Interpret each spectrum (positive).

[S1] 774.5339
198.052 (64) [C5H13NO5P+]  385.322 (315)  390.315 (1000) [C28H40N+]  756.646 (128)
ID: Ion formula probably C45H77NO7P+. Likely class: Glycerophospholipids. A better scan would help confirm this. RT 3324 s.

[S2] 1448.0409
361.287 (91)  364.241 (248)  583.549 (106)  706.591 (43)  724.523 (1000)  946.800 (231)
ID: Ion formula probably C82H149N2O14P2+. Another ion of the same compound would help confirm this. Some main peaks are unassigned, so the spectrum may be mixed. RT 3324 s.

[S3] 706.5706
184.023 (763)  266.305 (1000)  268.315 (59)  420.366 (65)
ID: Ion formula probably C39H81NO7P+. A better scan would help confirm this. RT 3331 s.

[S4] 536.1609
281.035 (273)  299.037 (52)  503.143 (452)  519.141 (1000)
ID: Reads as siloxane background ion. A better scan would help confirm this. RT 3332 s.

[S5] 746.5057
120.966 (103)  164.008 (253) [C2H8NNaO4P+]  184.073 (1000)  185.076 (108)  279.267 (55) [C19H35O+]  386.243 (40)  463.221 (111) [C23H37NaO6P+]  583.507 (70)  605.489 (293) [C39H66NaO3+]  703.465 (610) [C39H69NaO7P+ (loss of C2H5N)]  746.506 (121) [C41H74NNaO7P+ precursor]
ID: Ion formula probably C41H74NNaO7P+. Likely class: Glycerophospholipids. RT 3332 s.

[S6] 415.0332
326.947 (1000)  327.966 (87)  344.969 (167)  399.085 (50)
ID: Reads as inorganic or metal-containing ion. A better scan would help confirm this. RT 3338 s.

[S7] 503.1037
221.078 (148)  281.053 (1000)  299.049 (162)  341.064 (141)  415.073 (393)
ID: Reads as siloxane background ion. A better scan would help confirm this. RT 3340 s.

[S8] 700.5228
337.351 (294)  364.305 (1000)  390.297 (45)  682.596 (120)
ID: Ion formula probably C39H75NO7P+. RT 3340 s.

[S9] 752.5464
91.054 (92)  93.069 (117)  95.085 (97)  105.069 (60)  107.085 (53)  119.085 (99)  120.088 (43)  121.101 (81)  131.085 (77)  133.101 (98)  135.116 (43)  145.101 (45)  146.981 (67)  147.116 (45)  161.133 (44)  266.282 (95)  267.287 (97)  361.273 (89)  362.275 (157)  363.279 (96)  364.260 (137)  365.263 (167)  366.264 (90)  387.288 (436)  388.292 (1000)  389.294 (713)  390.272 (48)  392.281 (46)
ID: By mass alone: 133.101 C10H13+, 131.085 C10H11+, 121.101 C9H13+, 119.085 C9H11+, 107.085 C8H11+, 105.069 C8H9+, 95.085 C7H11+, 93.069 C7H9+, 91.054 C7H7+. RT 3340 s.

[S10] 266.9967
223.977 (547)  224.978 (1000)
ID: Reads as inorganic or metal-containing ion. A better scan would help confirm this. RT 3343 s.

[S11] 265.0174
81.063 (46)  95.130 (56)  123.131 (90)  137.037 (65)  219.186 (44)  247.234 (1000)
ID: Reads as inorganic or metal-containing ion. A better scan would help confirm this. RT 3345 s.

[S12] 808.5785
146.982 (1000) [C2H5NaO4P+]  184.073 (260)  265.252 (51) [C18H33O+]  467.252 (82) [C23H41NaO6P+]  603.533 (507)  604.537 (51)  625.515 (936)  626.518 (100)  749.507 (263) [C41H75NaO8P+ (loss of C3H9N)]  808.581 (100) [C44H84NNaO8P+ precursor]
ID: The ion is C44H84NNaO8P+. Likely class: Glycerophospholipids. RT 3349 s.

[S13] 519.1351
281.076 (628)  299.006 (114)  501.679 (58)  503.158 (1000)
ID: Reads as siloxane background ion. A better scan would help confirm this. RT 3352 s.

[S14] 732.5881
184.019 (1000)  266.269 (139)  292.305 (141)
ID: Ion formula probably C41H83NO7P+. A better scan would help confirm this. Some main peaks are unassigned, so the spectrum may be mixed. RT 3355 s.

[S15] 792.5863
183.956 (1000)  524.313 (43) [C28H47NO6P+]  552.397 (64)  605.593 (59)  606.640 (121)  607.616 (428) [C44H79+]  651.607 (370) [C45H79O2+]  732.577 (224)  733.558 (440)
ID: Ion formula probably C46H83NO7P+. A better scan would help confirm this. RT 3356 s.

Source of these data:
Species: Homo sapiens
MS platform: LTQ Orbitrap Velos
Method: lipidomics, positive mode
Treatment: MERS-CoV delta16 mutant infection
Material: Calu-3 2B4 cells
Time: 3 hours
Project: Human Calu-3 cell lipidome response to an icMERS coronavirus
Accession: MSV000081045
